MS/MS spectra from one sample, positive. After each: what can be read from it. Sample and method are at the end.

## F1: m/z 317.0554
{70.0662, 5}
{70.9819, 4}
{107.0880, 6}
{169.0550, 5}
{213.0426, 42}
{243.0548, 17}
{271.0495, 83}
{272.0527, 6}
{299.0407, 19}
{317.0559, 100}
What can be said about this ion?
Losses from the precursor: CH2O2 to 271.0495, C2H2O3 to 243.0548. Formula candidates: C10H13N4O6S+, score 0.24. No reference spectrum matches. Elutes at 51.0 min.

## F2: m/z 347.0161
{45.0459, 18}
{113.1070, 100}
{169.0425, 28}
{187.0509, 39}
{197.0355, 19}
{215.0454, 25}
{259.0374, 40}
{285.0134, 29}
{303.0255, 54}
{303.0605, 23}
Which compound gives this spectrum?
Losses from the precursor: CO2 to 303.0255. Small ions: 113.1070 C6H13N2+. No formula scored well. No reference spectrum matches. Elutes at 51.2 min.

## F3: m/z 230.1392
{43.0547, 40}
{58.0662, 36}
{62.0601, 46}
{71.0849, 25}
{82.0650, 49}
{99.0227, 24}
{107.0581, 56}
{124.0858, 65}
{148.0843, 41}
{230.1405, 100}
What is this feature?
The ion is C12H16N5+. A better scan would help confirm this. Elutes at 51.4 min.

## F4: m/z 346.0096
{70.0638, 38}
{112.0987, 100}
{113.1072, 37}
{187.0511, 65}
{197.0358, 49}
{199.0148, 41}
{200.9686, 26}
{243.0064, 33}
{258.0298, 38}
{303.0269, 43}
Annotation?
Small ions: 113.1072 C6H13N2+. No formula scored well. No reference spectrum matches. Elutes at 51.4 min.

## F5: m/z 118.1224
{44.0500, 24} <C2H6N+ (loss of C4H10O)>
{45.0344, 13} <C2H5O+ (loss of C4H11N)>
{46.0657, 3}
{58.0656, 69} <C3H8N+ (loss of C3H8O)>
{59.0735, 100}
{72.0807, 16} <C4H10N+ (loss of C2H6O)>
{74.0979, 3}
{86.0971, 2}
{100.1113, 7} <C6H14N+ (loss of H2O)>
{118.1233, 5} <C6H16NO+ precursor>
What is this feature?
[M+H]+ of C6H15NO, probably N,N-Diethylethanolamine, CCN(CC)CCO. Likely class: Organonitrogen compounds. Elutes at 51.5 min.
Structure candidates for C6H15NO [M+H]+, most likely first: N,N-Diethylethanolamine, CCN(CC)CCO, p=0.80 | not listed, p=0.20

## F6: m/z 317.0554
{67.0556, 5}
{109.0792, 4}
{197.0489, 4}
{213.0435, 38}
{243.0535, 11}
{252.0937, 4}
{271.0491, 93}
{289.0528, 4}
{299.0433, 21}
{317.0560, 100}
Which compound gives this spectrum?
Losses from the precursor: CH2O2 to 271.0491. Formula candidates: C10H13N4O6S+, score 0.21. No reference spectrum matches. Elutes at 51.6 min.

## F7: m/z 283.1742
{45.0343, 100} <C2H5O+>
{54.0339, 5}
{57.0707, 14} <C4H9+>
{89.0608, 48}
{127.0760, 3}
{149.0207, 2}
{177.0856, 22}
{238.2318, 8}
{239.1431, 3}
Best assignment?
Tentatively Hexaethylene glycol, OCCOCCOCCOCCOCCOCCO (C12H26O7, [M+H]+). This spectrum alone may not be enough to confirm it. Elutes at 51.7 min.
Structure candidates for C12H26O7 [M+H]+, most likely first: Hexaethylene glycol, OCCOCCOCCOCCOCCOCCO, p=0.54 | not listed, p=0.46

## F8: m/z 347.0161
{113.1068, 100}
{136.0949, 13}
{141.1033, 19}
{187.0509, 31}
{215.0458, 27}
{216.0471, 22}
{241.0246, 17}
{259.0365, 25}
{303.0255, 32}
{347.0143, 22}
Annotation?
Losses from the precursor: CO2 to 303.0255. Small ions: 113.1068 C6H13N2+. No formula scored well. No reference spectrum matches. Elutes at 51.7 min.

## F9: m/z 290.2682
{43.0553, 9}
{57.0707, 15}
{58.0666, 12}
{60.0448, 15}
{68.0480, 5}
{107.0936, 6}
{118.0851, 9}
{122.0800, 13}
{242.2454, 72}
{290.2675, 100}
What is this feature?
The ion is C16H36NO3+. A better scan would help confirm this. Elutes at 51.9 min.

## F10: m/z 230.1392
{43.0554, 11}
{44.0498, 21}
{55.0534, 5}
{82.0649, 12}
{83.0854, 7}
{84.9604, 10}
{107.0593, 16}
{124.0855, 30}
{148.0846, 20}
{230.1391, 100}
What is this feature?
Tentative composition C12H16N5+. Elutes at 51.9 min.

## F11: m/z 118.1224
{44.0499, 33} <C2H6N+ (loss of C4H10O)>
{45.0336, 8} <C2H5O+ (loss of C4H11N)>
{46.0662, 6}
{58.0655, 86} <C3H8N+ (loss of C3H8O)>
{59.0390, 2}
{59.0732, 100}
{72.0806, 20} <C4H10N+ (loss of C2H6O)>
{86.0969, 3}
{100.1123, 14} <C6H14N+ (loss of H2O)>
{118.1203, 6}
Best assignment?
[M+H]+ of C6H15NO, probably N,N-Diethylethanolamine, CCN(CC)CCO. Elutes at 52.0 min.
Structure candidates for C6H15NO [M+H]+, most likely first: N,N-Diethylethanolamine, CCN(CC)CCO, p=0.80 | not listed, p=0.20

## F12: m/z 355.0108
{70.0644, 18} <C4H8N+>
{90.0914, 21} <C4H12NO+>
{143.0822, 25} <C6H11N2O2+>
{160.0582, 28}
{204.9932, 16}
{247.0935, 30}
{281.1027, 19}
{294.9879, 85} <C12H12BrN2S+ (loss of C2H4O2)>
{309.0071, 48} <C13H14BrN2S+ (loss of CH2O2)>
{355.0122, 100} <C14H16BrN2O2S+ precursor>
Best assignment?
C14H16BrN2O2S+; most likely C14H15BrN2O2S as [M+H]+. No structure assigned. A better scan would help confirm this. Elutes at 52.1 min.

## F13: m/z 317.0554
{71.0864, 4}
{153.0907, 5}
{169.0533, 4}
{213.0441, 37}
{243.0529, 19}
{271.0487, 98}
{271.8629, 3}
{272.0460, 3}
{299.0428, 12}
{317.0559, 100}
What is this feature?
Formula candidates: C10H13N4O6S+, score 0.18. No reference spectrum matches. Elutes at 52.1 min.

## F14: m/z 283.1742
{45.0333, 62} <C2H5O+>
{45.0596, 2}
{89.0600, 100} <C4H9O2+>
{115.0840, 2}
{127.0747, 14} <C7H11O2+>
{133.0861, 12} <C6H13O3+>
{163.1457, 11}
{225.1104, 6}
{239.1266, 2}
{254.1099, 4}
Annotation?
Tentatively Hexaethylene glycol, OCCOCCOCCOCCOCCOCCO (C12H26O7, [M+H]+). Elutes at 52.2 min.
Structure candidates for C12H26O7 [M+H]+, most likely first: Hexaethylene glycol, OCCOCCOCCOCCOCCOCCO, p=0.67 | not listed, p=0.33

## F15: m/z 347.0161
{112.0997, 43}
{113.1068, 31}
{141.0207, 25}
{155.0269, 32}
{171.0576, 24}
{187.0509, 100} <C10H7N2O2+>
{197.0379, 69}
{215.0461, 42} <C11H7N2O3+>
{259.0368, 58}
{303.0261, 92} <C11H7ClF3N4O+ (loss of CO2)>
Identity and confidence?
Tentatively O=C(O)c1cnn(-c2nc3cc(OC(F)(F)F)c(Cl)cc3[nH]2)c1 (C12H6ClF3N4O3, [M+H]+). A better scan would help confirm this. Elutes at 52.3 min.
Structure candidates for C12H6ClF3N4O3 [M+H]+, most likely first: O=C(O)c1cnn(-c2nc3cc(OC(F)(F)F)c(Cl)cc3[nH]2)c1, p=0.69 | not listed, p=0.31

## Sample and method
Organism or sample type: Homo sapiens
Acquired on: 6545 Q-TOF LC/MS
Sample metadata: dose: 20 uL injection
Title: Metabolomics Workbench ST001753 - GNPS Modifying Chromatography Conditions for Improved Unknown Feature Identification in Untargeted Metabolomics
Tags: GNPS
